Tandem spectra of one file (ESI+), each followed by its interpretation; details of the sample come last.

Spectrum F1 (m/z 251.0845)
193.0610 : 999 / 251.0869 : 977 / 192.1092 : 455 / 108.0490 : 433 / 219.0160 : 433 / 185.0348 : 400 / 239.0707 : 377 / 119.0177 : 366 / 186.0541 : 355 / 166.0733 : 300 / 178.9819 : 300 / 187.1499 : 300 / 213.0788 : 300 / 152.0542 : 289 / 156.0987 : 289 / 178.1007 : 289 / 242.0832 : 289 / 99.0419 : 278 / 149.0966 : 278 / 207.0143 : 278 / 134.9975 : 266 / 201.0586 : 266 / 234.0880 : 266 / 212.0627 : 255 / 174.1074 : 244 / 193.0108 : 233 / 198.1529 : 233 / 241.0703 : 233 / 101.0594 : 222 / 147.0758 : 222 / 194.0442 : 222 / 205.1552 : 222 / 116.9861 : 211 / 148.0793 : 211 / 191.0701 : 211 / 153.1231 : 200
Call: By mass alone: 149.0966 C10H13O+. Formula: undetermined. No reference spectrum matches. RT 142 s.

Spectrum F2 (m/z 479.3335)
251.1621 : 999 "C13H24NaO3+" / 252.1662 : 191 / 249.1455 : 141 "C13H22NaO3+" / 251.1230 : 56 / 477.2815 : 47 / 250.1493 : 34
Call: Tentative composition C26H48NaO6+. RT 223 s.

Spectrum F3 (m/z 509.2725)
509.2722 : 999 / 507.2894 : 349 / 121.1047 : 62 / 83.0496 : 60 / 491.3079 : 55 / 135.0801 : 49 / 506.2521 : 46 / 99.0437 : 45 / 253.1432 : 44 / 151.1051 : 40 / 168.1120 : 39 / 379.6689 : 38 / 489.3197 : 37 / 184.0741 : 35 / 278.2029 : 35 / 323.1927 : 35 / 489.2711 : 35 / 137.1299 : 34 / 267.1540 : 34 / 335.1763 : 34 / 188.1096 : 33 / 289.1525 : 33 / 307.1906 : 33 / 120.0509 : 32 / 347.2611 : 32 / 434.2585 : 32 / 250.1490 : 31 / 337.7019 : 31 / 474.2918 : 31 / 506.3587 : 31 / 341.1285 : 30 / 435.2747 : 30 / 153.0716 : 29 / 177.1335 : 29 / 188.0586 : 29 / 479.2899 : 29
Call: By mass alone: 135.0801 C9H11O+, 99.0437 C5H7O2+, 83.0496 C5H7O+. Formula: undetermined. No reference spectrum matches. RT 260 s.

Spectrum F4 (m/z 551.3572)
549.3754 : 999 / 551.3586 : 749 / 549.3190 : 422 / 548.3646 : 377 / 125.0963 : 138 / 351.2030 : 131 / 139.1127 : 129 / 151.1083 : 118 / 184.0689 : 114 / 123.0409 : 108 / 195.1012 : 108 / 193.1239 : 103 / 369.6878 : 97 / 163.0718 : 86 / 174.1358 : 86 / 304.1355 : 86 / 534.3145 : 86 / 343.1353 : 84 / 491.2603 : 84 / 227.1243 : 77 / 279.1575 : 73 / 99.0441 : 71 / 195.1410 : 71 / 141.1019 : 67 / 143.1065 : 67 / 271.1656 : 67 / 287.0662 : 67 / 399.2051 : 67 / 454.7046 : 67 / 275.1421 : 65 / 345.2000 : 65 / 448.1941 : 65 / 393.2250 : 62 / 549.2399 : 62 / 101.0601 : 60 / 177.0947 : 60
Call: By mass alone: 143.1065 C8H15O2+, 141.1019 C7H13N2O+, 125.0963 C8H13O+, 101.0601 C5H9O2+, 99.0441 C5H7O2+. Formula: undetermined. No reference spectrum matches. RT 291 s.

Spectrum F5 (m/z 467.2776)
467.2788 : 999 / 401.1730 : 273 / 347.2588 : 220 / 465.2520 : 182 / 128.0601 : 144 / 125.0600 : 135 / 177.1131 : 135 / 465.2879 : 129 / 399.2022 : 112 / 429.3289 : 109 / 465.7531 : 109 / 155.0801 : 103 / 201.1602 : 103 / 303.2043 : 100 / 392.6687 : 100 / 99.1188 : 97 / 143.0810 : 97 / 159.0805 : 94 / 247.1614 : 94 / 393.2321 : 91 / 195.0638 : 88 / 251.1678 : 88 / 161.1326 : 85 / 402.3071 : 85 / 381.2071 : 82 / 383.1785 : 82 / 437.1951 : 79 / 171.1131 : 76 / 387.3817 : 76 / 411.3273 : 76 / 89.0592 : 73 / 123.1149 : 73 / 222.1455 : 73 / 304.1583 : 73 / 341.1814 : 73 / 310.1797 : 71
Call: By mass alone: 161.1326 C12H17+, 143.0810 C6H11N2O2+, 125.0600 C7H9O2+, 89.0592 C4H9O2+. Often a marker: 89.0592 (polyethylene glycol unit); isomers are possible. Formula: undetermined. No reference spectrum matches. RT 344 s.

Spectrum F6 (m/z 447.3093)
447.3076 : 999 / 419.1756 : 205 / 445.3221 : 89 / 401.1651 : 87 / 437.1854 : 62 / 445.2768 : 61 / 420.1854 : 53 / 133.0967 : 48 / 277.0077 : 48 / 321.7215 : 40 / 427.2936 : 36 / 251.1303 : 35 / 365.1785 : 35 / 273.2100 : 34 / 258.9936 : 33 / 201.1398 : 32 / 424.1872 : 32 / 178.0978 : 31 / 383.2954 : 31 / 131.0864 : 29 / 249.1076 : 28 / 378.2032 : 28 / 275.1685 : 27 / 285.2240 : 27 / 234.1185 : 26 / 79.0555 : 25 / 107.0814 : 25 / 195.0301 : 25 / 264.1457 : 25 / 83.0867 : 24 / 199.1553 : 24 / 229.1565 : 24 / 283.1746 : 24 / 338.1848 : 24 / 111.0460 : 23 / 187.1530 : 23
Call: By mass alone: 133.0967 C5H13N2O2+, 107.0814 C3H11N2O2+. Formula: undetermined. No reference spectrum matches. RT 344 s.

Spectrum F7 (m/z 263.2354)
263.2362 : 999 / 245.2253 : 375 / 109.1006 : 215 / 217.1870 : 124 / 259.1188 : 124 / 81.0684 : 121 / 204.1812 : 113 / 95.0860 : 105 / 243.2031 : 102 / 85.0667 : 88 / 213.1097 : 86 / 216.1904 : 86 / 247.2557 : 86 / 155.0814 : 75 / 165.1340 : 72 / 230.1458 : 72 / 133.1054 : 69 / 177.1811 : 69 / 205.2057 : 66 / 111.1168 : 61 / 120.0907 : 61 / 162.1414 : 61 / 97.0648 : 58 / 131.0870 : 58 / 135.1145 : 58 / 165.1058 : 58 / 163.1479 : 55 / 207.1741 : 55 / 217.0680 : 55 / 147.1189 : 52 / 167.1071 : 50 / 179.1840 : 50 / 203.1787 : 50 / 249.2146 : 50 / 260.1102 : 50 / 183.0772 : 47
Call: Losses from the precursor: H2O to 245.2253. By mass alone: 163.1479 C12H19+, 111.1168 C8H15+, 109.1006 C8H13+, 97.0648 C6H9O+, 95.0860 C7H11+. Formula: undetermined. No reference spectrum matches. RT 361 s.

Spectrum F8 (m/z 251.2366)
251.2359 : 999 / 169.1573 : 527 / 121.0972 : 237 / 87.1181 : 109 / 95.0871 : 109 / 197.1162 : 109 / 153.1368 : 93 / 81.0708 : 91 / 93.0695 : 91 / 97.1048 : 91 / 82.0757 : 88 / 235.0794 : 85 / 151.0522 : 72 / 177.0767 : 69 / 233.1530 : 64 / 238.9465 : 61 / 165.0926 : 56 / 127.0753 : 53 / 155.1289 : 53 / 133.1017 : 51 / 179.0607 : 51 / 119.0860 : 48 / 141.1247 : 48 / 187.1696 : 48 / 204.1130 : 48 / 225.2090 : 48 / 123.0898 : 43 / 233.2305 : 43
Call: Tentative composition C17H31O+. RT 372 s.

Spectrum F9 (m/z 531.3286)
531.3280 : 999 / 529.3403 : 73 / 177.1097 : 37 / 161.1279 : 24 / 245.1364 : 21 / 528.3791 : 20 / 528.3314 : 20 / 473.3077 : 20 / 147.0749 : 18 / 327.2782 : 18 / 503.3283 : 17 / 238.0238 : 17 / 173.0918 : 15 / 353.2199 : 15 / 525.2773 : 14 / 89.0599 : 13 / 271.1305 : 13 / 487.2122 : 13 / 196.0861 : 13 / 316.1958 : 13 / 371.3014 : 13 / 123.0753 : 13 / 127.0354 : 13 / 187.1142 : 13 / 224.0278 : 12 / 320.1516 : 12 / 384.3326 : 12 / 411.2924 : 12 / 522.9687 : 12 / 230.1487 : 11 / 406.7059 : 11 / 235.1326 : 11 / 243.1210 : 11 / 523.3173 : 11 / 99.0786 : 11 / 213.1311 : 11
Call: By mass alone: 173.0918 C7H13N2O3+, 89.0599 C4H9O2+. Often a marker: 89.0599 (polyethylene glycol unit); isomers are possible. Formula: undetermined. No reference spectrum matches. RT 380 s.

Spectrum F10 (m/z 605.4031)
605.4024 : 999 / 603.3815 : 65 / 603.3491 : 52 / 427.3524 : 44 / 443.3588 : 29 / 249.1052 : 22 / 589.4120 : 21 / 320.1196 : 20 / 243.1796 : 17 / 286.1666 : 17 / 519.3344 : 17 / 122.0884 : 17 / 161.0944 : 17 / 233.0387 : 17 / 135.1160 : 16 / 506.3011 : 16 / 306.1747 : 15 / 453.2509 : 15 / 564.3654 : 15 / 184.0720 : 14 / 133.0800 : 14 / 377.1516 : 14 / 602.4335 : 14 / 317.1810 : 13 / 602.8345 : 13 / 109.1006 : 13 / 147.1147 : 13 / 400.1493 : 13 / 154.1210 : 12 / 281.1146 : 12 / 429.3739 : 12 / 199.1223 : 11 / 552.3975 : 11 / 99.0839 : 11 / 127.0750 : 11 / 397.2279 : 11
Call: By mass alone: 135.1160 C10H15+, 127.0750 C7H11O2+, 109.1006 C8H13+. Formula: undetermined. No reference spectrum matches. RT 381 s.

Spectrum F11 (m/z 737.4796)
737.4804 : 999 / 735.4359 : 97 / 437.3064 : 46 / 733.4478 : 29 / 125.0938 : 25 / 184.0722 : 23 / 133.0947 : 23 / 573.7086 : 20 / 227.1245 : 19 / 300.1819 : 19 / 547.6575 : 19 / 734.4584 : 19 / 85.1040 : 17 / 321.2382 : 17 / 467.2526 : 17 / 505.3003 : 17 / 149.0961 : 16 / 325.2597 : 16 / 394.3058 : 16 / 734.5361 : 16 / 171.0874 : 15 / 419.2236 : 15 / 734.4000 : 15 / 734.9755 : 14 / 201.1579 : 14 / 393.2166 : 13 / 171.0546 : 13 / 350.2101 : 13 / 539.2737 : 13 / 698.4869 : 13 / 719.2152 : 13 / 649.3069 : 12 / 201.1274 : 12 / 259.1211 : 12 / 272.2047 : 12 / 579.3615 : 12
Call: By mass alone: 171.0874 C6H11N4O2+, 149.0961 C10H13O+. Formula: undetermined. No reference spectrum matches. RT 387 s.

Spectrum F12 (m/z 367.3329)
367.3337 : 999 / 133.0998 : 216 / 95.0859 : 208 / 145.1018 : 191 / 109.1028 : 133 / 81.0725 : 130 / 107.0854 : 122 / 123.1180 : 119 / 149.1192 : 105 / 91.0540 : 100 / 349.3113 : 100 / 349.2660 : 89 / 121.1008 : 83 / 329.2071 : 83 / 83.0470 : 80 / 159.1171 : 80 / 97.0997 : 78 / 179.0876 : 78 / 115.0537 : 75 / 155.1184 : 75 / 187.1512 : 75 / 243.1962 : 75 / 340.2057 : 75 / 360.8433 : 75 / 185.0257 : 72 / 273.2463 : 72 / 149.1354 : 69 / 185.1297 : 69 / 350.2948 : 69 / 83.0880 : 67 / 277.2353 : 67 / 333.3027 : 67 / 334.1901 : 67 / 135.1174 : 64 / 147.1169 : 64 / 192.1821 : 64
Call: By mass alone: 159.1171 C12H15+, 147.1169 C11H15+, 121.1008 C9H13+, 115.0537 C9H7+, 107.0854 C8H11+, 95.0859 C7H11+, 91.0540 C7H7+. Often a marker: 91.0540 (benzyl or tropylium); isomers are possible. Formula: undetermined. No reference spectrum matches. RT 391 s.

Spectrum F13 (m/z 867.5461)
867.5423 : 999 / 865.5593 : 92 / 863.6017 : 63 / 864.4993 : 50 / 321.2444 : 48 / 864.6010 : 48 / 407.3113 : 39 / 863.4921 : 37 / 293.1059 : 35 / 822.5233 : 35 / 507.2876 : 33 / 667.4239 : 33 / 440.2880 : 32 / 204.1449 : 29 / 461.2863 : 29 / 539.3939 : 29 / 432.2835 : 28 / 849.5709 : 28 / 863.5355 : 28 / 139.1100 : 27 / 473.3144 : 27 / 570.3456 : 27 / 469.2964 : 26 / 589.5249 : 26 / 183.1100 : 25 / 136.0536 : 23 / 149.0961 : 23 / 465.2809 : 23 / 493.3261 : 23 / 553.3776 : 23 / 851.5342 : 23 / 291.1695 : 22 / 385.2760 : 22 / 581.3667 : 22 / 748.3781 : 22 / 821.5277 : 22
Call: Losses from the precursor: CH3NO to 822.5233. By mass alone: 149.0961 C10H13O+. Formula: undetermined. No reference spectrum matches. RT 391 s.

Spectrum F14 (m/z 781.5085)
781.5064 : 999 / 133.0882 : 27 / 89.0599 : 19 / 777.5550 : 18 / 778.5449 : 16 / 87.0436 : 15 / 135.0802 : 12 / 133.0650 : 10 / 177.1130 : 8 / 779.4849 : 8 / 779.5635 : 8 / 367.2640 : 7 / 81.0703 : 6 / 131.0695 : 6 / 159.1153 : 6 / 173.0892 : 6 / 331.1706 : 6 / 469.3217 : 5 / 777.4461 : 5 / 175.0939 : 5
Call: By mass alone: 135.0802 C9H11O+, 89.0599 C4H9O2+, 87.0436 C4H7O2+, 81.0703 C6H9+. Often a marker: 89.0599 (polyethylene glycol unit); isomers are possible. Formula: undetermined. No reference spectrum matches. RT 413 s.

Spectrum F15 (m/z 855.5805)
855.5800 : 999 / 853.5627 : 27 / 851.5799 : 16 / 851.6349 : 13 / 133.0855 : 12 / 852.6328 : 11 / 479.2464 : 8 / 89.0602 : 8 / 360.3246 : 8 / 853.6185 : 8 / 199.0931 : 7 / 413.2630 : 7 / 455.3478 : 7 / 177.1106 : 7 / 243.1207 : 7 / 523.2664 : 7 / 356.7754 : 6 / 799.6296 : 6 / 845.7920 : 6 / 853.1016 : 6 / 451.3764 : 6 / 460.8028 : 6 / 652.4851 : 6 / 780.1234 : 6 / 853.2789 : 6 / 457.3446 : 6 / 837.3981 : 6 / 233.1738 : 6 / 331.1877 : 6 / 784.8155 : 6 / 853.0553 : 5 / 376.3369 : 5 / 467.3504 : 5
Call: By mass alone: 133.0855 C6H13O3+, 89.0602 C4H9O2+. Often a marker: 133.0855 (polyethylene glycol unit), 89.0602 (polyethylene glycol unit); isomers are possible. Formula: undetermined. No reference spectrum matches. RT 492 s.
